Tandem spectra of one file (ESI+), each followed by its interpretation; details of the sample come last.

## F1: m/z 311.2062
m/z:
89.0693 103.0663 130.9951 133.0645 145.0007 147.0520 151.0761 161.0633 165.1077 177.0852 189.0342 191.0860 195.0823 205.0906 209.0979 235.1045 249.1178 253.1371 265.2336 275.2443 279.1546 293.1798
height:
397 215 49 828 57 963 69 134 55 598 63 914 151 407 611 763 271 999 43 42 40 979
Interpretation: Ion formula probably C14H31O7+. This scan alone may not settle the call. Much of the strong signal is not assigned to this ion. tR 4.4 min.

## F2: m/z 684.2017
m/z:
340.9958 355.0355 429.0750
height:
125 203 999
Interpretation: Likely siloxane background ion. This scan alone may not settle the call. tR 4.6 min.

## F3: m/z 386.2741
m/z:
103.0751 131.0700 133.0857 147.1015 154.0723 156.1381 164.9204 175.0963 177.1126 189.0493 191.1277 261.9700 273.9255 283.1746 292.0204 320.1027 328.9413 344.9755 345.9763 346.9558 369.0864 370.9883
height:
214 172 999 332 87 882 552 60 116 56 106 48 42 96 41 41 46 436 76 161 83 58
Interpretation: Ion formula probably C17H40NO8+. tR 4.7 min.
Fragment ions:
103.0751 C5H11O2+
131.0700 C6H11O3+
133.0857 C6H13O3+
147.1015 C7H15O3+
156.1381 C9H18NO+
175.0963 C8H15O4+
177.1126 C8H17O4+
191.1277 C9H19O4+
283.1746 C12H27O7+

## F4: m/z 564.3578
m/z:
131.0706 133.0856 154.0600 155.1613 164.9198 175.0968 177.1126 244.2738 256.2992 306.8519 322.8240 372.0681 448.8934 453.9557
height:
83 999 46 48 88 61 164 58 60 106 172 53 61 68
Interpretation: Ion formula probably C24H54NO13+. This spectrum alone may not be enough to confirm it. tR 4.8 min.
Fragment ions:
131.0706 C6H11O3+
133.0856 C6H13O3+
175.0968 C8H15O4+
177.1126 C8H17O4+
256.2992 C17H38N+
Chance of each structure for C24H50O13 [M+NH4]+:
52% dodecaethylene glycol, OCCOCCOCCOCCOCCOCCOCCOCCOCCOCCOCCOCCO
48% none of these

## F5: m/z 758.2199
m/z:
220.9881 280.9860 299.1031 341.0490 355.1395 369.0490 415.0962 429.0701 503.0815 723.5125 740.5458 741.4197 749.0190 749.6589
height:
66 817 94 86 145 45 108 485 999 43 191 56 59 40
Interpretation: Likely siloxane background ion. This scan alone may not settle the call. tR 4.9 min.

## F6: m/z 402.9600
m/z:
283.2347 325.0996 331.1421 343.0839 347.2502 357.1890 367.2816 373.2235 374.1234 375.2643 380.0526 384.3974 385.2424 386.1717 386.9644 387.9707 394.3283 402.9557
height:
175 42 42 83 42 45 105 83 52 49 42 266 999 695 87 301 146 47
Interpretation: Likely inorganic or metal-containing ion. This scan alone may not settle the call. tR 5.0 min.

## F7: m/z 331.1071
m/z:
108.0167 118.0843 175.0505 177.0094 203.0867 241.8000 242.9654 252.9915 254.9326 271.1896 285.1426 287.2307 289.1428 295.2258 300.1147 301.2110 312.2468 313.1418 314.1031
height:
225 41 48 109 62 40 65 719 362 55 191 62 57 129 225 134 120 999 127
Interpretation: Ion formula probably C20H15N2O3+. This scan alone may not settle the call. Much of the strong signal is not assigned to this ion. tR 5.0 min.

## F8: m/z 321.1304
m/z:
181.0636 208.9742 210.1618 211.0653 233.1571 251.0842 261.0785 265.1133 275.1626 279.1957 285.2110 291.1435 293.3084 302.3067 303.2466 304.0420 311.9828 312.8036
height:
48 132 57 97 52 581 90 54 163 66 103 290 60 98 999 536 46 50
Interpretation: Ion formula probably C15H22NaO6+. This scan alone may not settle the call. Much of the strong signal is not assigned to this ion. tR 5.1 min.

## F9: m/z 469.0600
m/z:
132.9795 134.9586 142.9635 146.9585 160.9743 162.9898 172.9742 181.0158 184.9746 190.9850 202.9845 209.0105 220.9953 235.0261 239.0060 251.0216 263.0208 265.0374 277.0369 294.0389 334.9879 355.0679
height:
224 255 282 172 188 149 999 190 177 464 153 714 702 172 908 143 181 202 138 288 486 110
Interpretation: Likely metal adduct ion. tR 5.1 min.

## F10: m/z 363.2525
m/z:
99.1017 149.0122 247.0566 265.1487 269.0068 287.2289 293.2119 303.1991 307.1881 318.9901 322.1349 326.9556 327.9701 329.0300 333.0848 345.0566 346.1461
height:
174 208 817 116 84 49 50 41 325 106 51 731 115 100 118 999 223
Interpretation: Ion formula probably C22H35O4+. This scan alone may not settle the call. Much of the strong signal is not assigned to this ion. tR 5.2 min.

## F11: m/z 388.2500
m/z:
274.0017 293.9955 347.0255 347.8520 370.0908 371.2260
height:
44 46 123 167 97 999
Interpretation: Ranked ion formulas (unconfirmed): C20H38NO4S+ (23% of fragment height). tR 5.2 min.

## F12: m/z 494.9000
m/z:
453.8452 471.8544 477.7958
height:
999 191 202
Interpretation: Likely inorganic or metal-containing ion. This scan alone may not settle the call. tR 5.2 min.

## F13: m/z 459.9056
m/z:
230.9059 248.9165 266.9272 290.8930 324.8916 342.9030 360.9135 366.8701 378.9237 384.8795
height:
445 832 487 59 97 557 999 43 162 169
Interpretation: Likely inorganic or metal-containing ion. tR 5.2 min.

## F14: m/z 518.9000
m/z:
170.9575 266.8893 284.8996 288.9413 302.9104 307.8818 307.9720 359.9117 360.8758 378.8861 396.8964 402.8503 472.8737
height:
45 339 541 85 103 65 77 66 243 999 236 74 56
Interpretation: Likely inorganic or metal-containing ion. tR 5.3 min.

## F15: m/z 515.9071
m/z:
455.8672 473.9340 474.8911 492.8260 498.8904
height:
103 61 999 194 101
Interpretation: Likely inorganic or metal-containing ion. This scan alone may not settle the call. tR 5.3 min.

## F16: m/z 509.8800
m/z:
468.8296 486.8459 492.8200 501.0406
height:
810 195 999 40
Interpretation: Likely inorganic or metal-containing ion. This scan alone may not settle the call. tR 5.3 min.

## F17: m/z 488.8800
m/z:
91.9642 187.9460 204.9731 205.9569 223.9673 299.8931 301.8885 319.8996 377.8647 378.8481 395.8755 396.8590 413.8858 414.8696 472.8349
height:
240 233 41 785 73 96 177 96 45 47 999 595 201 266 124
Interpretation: Likely inorganic or metal-containing ion. tR 5.3 min.

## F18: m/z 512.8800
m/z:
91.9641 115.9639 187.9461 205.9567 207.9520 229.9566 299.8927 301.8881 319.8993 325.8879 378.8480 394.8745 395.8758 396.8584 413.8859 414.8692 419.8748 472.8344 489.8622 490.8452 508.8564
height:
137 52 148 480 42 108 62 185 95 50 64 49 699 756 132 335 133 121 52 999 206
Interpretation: Likely inorganic or metal-containing ion. tR 5.3 min.

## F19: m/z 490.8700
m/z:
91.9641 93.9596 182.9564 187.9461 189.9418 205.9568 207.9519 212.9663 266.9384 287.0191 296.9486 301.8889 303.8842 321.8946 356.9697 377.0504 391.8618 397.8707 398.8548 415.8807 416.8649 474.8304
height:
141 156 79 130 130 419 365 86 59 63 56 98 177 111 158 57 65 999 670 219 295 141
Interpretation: Likely inorganic or metal-containing ion. tR 5.3 min.

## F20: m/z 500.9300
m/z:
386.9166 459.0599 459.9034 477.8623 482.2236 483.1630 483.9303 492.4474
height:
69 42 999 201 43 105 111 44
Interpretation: Likely inorganic or metal-containing ion. This scan alone may not settle the call. tR 5.4 min.

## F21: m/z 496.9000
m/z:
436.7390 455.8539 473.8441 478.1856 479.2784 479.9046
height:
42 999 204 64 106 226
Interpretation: Likely inorganic or metal-containing ion. This scan alone may not settle the call. tR 5.4 min.

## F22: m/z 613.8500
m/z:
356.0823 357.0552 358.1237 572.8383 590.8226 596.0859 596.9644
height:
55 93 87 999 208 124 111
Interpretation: Likely inorganic or metal-containing ion. This scan alone may not settle the call. tR 5.4 min.

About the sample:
Organism or sample type: Homo sapiens
Acquired on: LTQ Orbitrap Velos
Preparation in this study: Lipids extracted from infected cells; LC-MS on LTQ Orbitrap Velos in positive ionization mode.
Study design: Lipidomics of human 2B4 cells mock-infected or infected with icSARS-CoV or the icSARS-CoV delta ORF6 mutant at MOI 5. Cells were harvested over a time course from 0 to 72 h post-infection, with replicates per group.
Treatment: icSARS-CoV infection
Dose: MOI 5
Method: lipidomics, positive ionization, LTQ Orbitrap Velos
Material: cells
Strain: 2B4
Time: 60 h post-infection
Title: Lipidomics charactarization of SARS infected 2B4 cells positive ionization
Tags: proteomics
